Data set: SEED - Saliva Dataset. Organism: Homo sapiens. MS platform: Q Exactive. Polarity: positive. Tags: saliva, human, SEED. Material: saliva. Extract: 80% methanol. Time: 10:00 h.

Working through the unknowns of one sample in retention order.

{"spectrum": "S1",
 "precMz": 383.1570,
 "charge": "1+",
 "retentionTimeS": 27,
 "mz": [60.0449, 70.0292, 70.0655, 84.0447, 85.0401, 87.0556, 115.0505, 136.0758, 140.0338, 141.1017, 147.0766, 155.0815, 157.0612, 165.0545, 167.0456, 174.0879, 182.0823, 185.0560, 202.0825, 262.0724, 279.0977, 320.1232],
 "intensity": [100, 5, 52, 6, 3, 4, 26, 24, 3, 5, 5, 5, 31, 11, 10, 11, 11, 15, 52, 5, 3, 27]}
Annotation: [M+H]+ of C16H22N4O7; a weak lead is Ser-Asn-Tyr, NC(=O)CC(NC(=O)C(N)CO)C(=O)NC(Cc1ccc(O)cc1)C(=O)O or something close to it. Likely class: Polypeptides.
Annotated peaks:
  60.0449: C2H6NO+
  70.0292: C3H4NO+
  70.0655: C4H8N+
  84.0447: C4H6NO+
  115.0505: C4H7N2O2+
  136.0758: C8H10NO+
  141.1017: C7H13N2O+
  147.0766: C5H11N2O3+
  155.0815: C7H11N2O2+
  157.0612: C6H9N2O3+
  165.0545: C9H9O3+
  167.0456: C7H7N2O3+
  174.0879: C6H12N3O3+
  182.0823: C9H12NO3+
  185.0560: C7H9N2O4+
  202.0825: C7H12N3O4+
  262.0724: C13H12NO5+
Possible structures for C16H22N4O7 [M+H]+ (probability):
  Ser-Asn-Tyr, NC(=O)CC(NC(=O)C(N)CO)C(=O)NC(Cc1ccc(O)cc1)C(=O)O 63%
  not listed 37%

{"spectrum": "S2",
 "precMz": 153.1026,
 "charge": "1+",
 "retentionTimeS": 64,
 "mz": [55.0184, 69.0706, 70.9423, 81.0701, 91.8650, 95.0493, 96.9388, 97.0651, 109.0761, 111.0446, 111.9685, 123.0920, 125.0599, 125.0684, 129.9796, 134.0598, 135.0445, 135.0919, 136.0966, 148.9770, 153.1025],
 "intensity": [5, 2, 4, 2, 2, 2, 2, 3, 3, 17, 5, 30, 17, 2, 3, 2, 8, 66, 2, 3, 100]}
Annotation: C8H13N2O+; most likely C8H12N2O as [M+H]+. No structure assigned. A better scan would help confirm this.
Annotated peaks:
  55.0184: C3H3O+ (C5H10N2 lost)
  109.0761: C6H9N2+ (C2H4O lost)
  123.0920: C7H11N2+ (CH2O lost)
  135.0919: C8H11N2+ (H2O lost)
  153.1025: C8H13N2O+ (precursor)
Possible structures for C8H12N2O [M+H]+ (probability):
  (3,5,6-trimethylpyrazin-2-yl)methanol, Cc1nc(C)c(CO)nc1C 37%
  (2,4,6-trimethylpyrimidin-5-yl)methanol, Cc1nc(C)c(CO)c(C)n1 8%
  not listed 55%

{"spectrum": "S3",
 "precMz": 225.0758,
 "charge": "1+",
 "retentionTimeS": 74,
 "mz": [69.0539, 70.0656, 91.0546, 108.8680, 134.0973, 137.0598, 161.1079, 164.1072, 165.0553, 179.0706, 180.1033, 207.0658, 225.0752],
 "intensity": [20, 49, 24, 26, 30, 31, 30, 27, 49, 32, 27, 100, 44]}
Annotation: Mass differences fit H2O to 207.0658, CH2O2 to 179.0706, C2H4O2 to 165.0553. Small ions: 91.0546 C7H7+, 70.0656 C4H8N+.

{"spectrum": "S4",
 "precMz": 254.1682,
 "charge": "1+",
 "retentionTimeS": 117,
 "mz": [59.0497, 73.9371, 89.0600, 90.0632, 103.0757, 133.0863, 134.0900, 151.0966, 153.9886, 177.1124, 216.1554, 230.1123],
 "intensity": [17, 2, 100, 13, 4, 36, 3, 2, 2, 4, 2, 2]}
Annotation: Likely 2,5,8,11,14-Pentaoxahexadecan-16-ol, COCCOCCOCCOCCOCCO (C11H24O6, [M+H]+). Likely class: Organooxygen compounds. What was isolated is the M+1 isotope of that ion.

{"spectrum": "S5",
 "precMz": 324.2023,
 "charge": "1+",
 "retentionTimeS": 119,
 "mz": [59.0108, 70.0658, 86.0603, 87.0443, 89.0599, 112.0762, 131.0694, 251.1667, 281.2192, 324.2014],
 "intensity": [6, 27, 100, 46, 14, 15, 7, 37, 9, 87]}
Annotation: Tentative composition C14H30NO7+.
Annotated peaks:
  70.0658: C4H8N+
  86.0603: C4H8NO+
  87.0443: C4H7O2+
  89.0599: C4H9O2+
  112.0762: C6H10NO+
  324.2014: C14H30NO7+ (precursor)
Possible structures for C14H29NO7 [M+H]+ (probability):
  CC(=O)NCCOCCOCCOCCOCCOCCO 21%
  NCCCC(=O)OCCOCCOCCOCCOCCO (in silico) 7%
  CC(=O)OCCOCCOCCOCCOCCOCCN 4%
  not listed 68%

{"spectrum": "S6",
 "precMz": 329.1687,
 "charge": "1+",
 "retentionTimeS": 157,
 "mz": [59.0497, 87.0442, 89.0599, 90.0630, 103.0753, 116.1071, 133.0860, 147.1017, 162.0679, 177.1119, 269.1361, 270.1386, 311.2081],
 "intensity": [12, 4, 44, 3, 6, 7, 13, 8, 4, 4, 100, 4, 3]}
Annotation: Small ions: 147.1017 C7H15O3+, 133.0860 C6H13O3+, 116.1071 C6H14NO+, 103.0753 C5H11O2+, 89.0599 C4H9O2+, 59.0497 C3H7O+.

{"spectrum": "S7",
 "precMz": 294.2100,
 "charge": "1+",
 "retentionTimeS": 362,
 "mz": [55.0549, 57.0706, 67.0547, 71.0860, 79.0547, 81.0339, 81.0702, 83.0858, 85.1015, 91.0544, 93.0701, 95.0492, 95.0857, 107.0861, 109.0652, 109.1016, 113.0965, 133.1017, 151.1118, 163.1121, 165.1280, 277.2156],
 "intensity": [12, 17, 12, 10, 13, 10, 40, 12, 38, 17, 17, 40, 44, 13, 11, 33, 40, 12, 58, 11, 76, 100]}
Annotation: Small ions: 93.0701 C7H9+, 91.0544 C7H7+, 85.1015 C6H13+, 83.0858 C6H11+, 81.0702 C6H9+, 81.0339 C5H5O+, 79.0547 C6H7+, 71.0860 C5H11+, 67.0547 C5H7+, 55.0549 C4H7+.

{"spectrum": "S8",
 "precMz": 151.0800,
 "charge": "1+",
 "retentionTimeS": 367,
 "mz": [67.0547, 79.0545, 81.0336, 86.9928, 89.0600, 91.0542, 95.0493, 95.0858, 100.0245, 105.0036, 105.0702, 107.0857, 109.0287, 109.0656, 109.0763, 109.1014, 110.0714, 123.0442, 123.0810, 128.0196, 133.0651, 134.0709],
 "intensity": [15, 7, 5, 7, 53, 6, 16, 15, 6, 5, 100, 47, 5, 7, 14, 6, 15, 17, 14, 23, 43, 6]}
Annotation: Small ions: 89.0600 C4H9O2+.

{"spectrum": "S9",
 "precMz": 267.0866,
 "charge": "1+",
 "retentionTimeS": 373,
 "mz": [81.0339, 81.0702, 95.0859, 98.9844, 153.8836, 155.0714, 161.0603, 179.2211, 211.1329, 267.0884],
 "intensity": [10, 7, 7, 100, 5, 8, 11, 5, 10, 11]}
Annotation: Tentative composition C13H15O6+. The call may need more than this one scan. Much of the strong signal is not assigned to this ion.

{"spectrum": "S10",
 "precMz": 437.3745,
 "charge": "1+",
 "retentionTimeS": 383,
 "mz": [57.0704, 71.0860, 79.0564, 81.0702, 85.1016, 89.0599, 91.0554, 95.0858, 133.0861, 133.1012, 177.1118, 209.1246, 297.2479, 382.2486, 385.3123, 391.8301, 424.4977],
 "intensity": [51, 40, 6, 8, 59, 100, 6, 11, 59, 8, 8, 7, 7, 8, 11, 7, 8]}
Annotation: Small ions: 133.1012 C10H13+, 133.0861 C6H13O3+, 95.0858 C7H11+, 89.0599 C4H9O2+, 85.1016 C6H13+, 81.0702 C6H9+, 71.0860 C5H11+, 57.0704 C4H9+.

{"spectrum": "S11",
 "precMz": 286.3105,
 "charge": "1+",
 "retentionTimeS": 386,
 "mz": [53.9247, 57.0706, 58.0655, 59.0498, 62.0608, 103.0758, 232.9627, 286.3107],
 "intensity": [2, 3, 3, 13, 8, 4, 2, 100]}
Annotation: C18H40NO+; most likely C18H39NO as [M+H]+. No structure assigned.
Annotated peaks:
  57.0706: C4H9+
  58.0655: C3H8N+
  59.0498: C3H7O+
  62.0608: C2H8NO+
  286.3107: C18H40NO+ (precursor)

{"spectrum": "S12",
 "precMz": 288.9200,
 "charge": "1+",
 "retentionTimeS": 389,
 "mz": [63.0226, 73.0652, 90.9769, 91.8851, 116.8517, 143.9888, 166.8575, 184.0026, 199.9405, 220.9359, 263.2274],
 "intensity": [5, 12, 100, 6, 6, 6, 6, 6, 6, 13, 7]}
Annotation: Reads as inorganic or metal-containing ion.

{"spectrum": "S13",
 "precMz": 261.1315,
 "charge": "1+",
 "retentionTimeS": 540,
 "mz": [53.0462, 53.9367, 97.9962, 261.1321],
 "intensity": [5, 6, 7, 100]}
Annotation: Tentative composition C10H22NaO6+. This ion alone may not settle the call.

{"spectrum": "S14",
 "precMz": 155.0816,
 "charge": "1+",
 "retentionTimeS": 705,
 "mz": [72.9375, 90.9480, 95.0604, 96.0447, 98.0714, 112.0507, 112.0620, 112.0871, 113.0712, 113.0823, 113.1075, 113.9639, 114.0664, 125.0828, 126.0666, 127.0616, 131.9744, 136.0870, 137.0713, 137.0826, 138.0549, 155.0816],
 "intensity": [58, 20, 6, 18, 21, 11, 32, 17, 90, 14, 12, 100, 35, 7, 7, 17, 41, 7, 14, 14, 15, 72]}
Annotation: The ion is C7H11N2O2+.

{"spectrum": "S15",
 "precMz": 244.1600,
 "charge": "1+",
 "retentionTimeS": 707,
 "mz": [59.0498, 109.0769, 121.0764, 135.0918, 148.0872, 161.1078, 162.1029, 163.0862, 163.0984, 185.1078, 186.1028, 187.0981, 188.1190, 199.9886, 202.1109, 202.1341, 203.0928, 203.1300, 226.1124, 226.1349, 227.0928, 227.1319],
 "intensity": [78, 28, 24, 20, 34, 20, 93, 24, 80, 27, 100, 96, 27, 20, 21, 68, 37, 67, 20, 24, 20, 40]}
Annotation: Not annotated.
